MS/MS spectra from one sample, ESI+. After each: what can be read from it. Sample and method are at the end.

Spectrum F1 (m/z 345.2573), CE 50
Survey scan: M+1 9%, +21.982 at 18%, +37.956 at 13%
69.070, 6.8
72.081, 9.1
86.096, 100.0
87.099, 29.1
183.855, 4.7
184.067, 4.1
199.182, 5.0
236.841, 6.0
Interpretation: Tentatively Leu-Ile-Val, CCC(C)C(NC(=O)C(N)CC(C)C)C(=O)NC(C(=O)O)C(C)C or a related isomer (C17H33N3O4, [M+H]+). The selected precursor is its M+1 isotope peak. (p = 0.51). Eluted at 1.3 min.

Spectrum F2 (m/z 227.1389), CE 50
58.065, 8.8 C3H8N+
68.049, 17.8 C4H6N+
69.070, 13.1 C5H9+
70.065, 38.8 C4H8N+
82.065, 9.5 C5H8N+
84.044, 4.4 C4H6NO+
86.001, 4.5
86.060, 5.8 C4H8NO+
86.096, 100.0 C5H12N+
124.112, 5.8 C8H14N+
125.071, 13.6 C6H9N2O+
153.139, 7.7 C9H17N2+
181.077, 4.4
181.134, 13.6
199.086, 6.3
210.132, 5.5
Interpretation: C11H19N2O3+; most likely C11H18N2O3 as [M+H]+. No structure assigned. Likely class: Carboxylic acids and derivatives. (p = 0.87) The spectrum may be mixed. Eluted at 1.3 min.
Possible structures for C11H18N2O3 [M+H]+ (probability): 8% CCC(C)C1NC(=O)C2C(O)CCN2C1=O; 5% CCC(C)C1NC(=O)C2CCC(O)N2C1=O; 4% cyclo(2-Hydroxy-Pro-Leu), CC(C)CC1NC(=O)C2(O)CCCN2C1=O; 4% Staphyloamide A, CCC(C)C1NC(=O)C2(O)CCCN2C1=O; 3% CC(C)CC1NC(=O)C2C(O)CCN2C1=O; 76% other

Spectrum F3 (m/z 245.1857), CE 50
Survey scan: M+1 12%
69.070, 4.7 C5H9+
86.096, 100.0 C5H12N+
181.097, 5.2
Interpretation: Tentatively H-Leu-Ile-OH, CCC(C)C(NC(=O)C(N)CC(C)C)C(=O)O or a related isomer (C12H24N2O3, [M+H]+). Likely class: Carboxylic acids and derivatives. (p = 0.57). Eluted at 1.4 min.

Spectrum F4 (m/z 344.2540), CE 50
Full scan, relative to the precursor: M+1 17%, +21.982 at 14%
69.070, 7.6 C5H9+
70.065, 3.4
72.081, 9.9 C4H10N+
86.096, 100.0 C5H12N+
185.164, 3.4
199.181, 7.3 C11H23N2O+
Interpretation: Tentatively Leu-Ile-Val, CCC(C)C(NC(=O)C(N)CC(C)C)C(=O)NC(C(=O)O)C(C)C or a related isomer (C17H33N3O4, [M+H]+). (p = 0.52). Eluted at 1.4 min.
Possible structures for C17H33N3O4 [M+H]+ (probability): 18% Ile-Ile-Val, CCC(C)C(N)C(=O)NC(C(=O)NC(C(=O)O)C(C)C)C(C)CC; 7% Leu-Ile-Val, CCC(C)C(NC(=O)C(N)CC(C)C)C(=O)NC(C(=O)O)C(C)C; 7% Ile-Leu-Val, CCC(C)C(N)C(=O)NC(CC(C)C)C(=O)NC(C(=O)O)C(C)C; 5% Leu-Leu-Val, CC(C)CC(N)C(=O)NC(CC(C)C)C(=O)NC(C(=O)O)C(C)C; 63% other

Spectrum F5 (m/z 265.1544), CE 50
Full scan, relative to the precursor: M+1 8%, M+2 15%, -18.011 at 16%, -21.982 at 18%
63.035, 3.0
72.081, 16.6 C4H10N+
103.054, 5.1 C8H7+
120.081, 100.0 C8H10N+
132.175, 3.8
164.973, 3.3
Interpretation: Likely Phenylalanylvaline, CC(C)C(NC(=O)C(N)Cc1ccccc1)C(=O)O or a close isomer (C14H20N2O3, [M+H]+). (p = 0.79). Eluted at 1.4 min.
Possible structures for C14H20N2O3 [M+H]+ (probability): 79% Phenylalanylvaline, CC(C)C(NC(=O)C(N)Cc1ccccc1)C(=O)O; 21% other

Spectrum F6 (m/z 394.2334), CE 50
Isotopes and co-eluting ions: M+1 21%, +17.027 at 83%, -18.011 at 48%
72.081, 74.0 C4H10N+
86.096, 27.4 C5H12N+
136.076, 100.0 C8H10NO+
249.925, 13.5
Interpretation: Tentatively Tyr-Leu-Val, CC(C)CC(NC(=O)C(N)Cc1ccc(O)cc1)C(=O)NC(C(=O)O)C(C)C or a related isomer (C20H31N3O5, [M+H]+). (p = 0.51). Eluted at 1.3 min.

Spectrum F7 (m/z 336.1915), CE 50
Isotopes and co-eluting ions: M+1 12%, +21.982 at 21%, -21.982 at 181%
72.081, 38.9 C4H10N+
108.043, 10.1 C6H6NO+
120.081, 100.0 C8H10N+
195.054, 11.2
Interpretation: Tentatively Val-Ala-Phe, CC(NC(=O)C(N)C(C)C)C(=O)NC(Cc1ccccc1)C(=O)O or a related isomer (C17H25N3O4, [M+H]+). (p = 0.50). Eluted at 1.4 min.
Possible structures for C17H25N3O4 [M+H]+ (probability): 26% Phe-Val-Ala, CC(NC(=O)C(NC(=O)C(N)Cc1ccccc1)C(C)C)C(=O)O; 6% Phe-Ala-Val, CC(NC(=O)C(N)Cc1ccccc1)C(=O)NC(C(=O)O)C(C)C; 5% Val-Ala-Phe, CC(NC(=O)C(N)C(C)C)C(=O)NC(Cc1ccccc1)C(=O)O; 63% other

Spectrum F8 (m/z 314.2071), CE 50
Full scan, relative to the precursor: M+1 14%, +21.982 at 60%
70.065, 100.0 C4H8N+
72.081, 13.5 C4H10N+
169.134, 19.2 C9H17N2O+
Interpretation: Tentatively Pro-Val-Val, CC(C)C(NC(=O)C(NC(=O)C1CCCN1)C(C)C)C(=O)O or a related isomer (C15H27N3O4, [M+H]+). (p = 0.67). Eluted at 1.4 min.
Possible structures for C15H27N3O4 [M+H]+ (probability): 67% Pro-Val-Val, CC(C)C(NC(=O)C(NC(=O)C1CCCN1)C(C)C)C(=O)O; 33% other

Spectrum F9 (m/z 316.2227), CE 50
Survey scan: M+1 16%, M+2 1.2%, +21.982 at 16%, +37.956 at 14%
55.054, 6.9 C4H7+
72.081, 100.0 C4H10N+
86.096, 6.9 C5H12N+
146.060, 4.9 C9H8NO+
171.149, 14.0 C9H19N2O+
Interpretation: Likely CC(C)C(N)C(=O)NC(C(=O)NC(C(=O)O)C(C)C)C(C)C or a close isomer (C15H29N3O4, [M+H]+). Likely class: Polypeptides. (p = 0.77). Eluted at 1.3 min.
Possible structures for C15H29N3O4 [M+H]+ (probability): 77% CC(C)C(N)C(=O)NC(C(=O)NC(C(=O)O)C(C)C)C(C)C; 23% other

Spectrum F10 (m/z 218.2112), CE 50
56.050, 15.6
57.033, 15.3 C3H5O+
57.070, 20.5 C4H9+
70.065, 30.0
72.081, 13.6
84.045, 11.7
88.076, 31.2
95.070, 9.8
102.092, 14.0
106.086, 16.9
126.055, 19.9
168.076, 10.4
174.076, 49.6
200.201, 15.2 C12H26NO+
218.211, 100.0 precursor
Interpretation: Composition C12H28NO2+; not identified further. Likely class: Fatty Acyls. (p = 1.00) The spectrum may be mixed. Eluted at 1.4 min.

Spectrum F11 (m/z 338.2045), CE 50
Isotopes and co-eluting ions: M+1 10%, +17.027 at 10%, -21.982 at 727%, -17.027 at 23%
57.007, 17.1
205.877, 17.6
239.135, 100.0 C10H20N2NaO3+
305.118, 18.7
338.206, 73.5 precursor
Interpretation: Ion formula probably C15H29N3NaO4+. (p = 0.51). Eluted at 1.4 min.
Possible structures for C15H29N3O4 [M+Na]+ (probability): 28% Ile-Ala-Ile, CCC(C)C(N)C(=O)NC(C)C(=O)NC(C(=O)O)C(C)CC; 4% Ala-Ile-Ile, CCC(C)C(NC(=O)C(NC(=O)C(C)N)C(C)CC)C(=O)O; 68% other

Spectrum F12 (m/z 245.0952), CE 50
69.070, 6.1 C5H9+
86.096, 100.0 C5H12N+
125.071, 3.3
181.097, 5.3 C9H13N2O2+
Interpretation: C10H17N2O3S+; most likely C10H16N2O3S as [M+H]+. No structure assigned. Likely class: Carboxylic acids and derivatives. (p = 0.76) The spectrum may be mixed. Eluted at 1.4 min.
Possible structures for C10H16N2O3S [M+H]+ (probability): 15% Cyclo(L-Pro-OMet), C[S+]([O-])CCC1NC(=O)C2CCCN2C1=O; 85% other

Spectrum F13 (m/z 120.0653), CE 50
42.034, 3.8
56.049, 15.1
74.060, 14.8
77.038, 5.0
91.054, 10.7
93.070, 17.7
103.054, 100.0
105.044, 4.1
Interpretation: Composition C4H10NO3+; not identified further. The spectrum may be mixed. Eluted at 1.4 min.

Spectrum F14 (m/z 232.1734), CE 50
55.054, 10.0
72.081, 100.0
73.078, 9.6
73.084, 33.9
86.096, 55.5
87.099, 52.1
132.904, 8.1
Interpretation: Tentatively ValylIsoleucine, CCC(C)C(NC(=O)C(N)C(C)C)C(=O)O or a related isomer (C11H22N2O3, [M+H]+). Likely class: Carboxylic acids and derivatives. The selected precursor is its M+1 isotope peak. (p = 0.51). Eluted at 1.4 min.

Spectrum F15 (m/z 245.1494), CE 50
69.070, 7.2 C5H9+
86.096, 100.0 C5H12N+
125.071, 3.3
181.097, 5.5 C9H13N2O2+
Interpretation: C11H21N2O4+; most likely C11H20N2O4 as [M+H]+. No structure assigned. Likely class: Carboxylic acids and derivatives. (p = 0.89) The spectrum may be mixed. Eluted at 1.3 min.

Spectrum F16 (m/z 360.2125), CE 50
58.065, 9.3 C3H8N+
70.065, 100.0 C4H8N+
72.081, 10.2 C4H10N+
84.045, 7.1 C4H6NO+
86.096, 26.3 C5H12N+
91.054, 16.5 C7H7+
121.137, 4.7
149.964, 5.0
153.102, 8.2 C8H13N2O+
158.059, 7.2 C10H8NO+
201.103, 9.4
268.301, 6.7
Interpretation: C16H30N3O6+; most likely C16H29N3O6 as [M+H]+. No structure assigned. (p = 0.88) The spectrum may be mixed. Eluted at 1.3 min.

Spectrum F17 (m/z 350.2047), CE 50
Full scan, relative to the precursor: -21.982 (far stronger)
58.994, 31.2
72.081, 42.4 C4H10N+
120.080, 59.5 C8H10N+
237.121, 52.2 C10H18N2NaO3+
350.206, 100.0 precursor
Interpretation: C16H29N3NaO4+; most likely C16H29N3O4 as [M+Na]+. No structure assigned. This scan alone may not settle the call. (p = 0.87). Eluted at 1.4 min.

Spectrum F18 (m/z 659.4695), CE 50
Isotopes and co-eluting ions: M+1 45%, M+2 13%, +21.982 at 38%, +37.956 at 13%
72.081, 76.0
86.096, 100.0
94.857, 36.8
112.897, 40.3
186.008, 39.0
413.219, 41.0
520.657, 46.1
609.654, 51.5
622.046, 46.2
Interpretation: Ion formula probably C32H63N6O8+. This scan alone may not settle the call. Eluted at 1.3 min.

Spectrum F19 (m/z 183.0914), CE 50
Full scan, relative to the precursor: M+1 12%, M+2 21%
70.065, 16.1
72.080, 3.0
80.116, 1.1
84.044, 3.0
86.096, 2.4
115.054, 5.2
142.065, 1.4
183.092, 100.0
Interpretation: Composition C12H11N2+; not identified further. Eluted at 1.4 min.

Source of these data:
Source: Escherichia coli
MS platform: Thermo Orbitrap Exploris 240
Treatment: untreated growth control
Time: 4 h
Material: culture supernatant
Strain: clinical isolate
Data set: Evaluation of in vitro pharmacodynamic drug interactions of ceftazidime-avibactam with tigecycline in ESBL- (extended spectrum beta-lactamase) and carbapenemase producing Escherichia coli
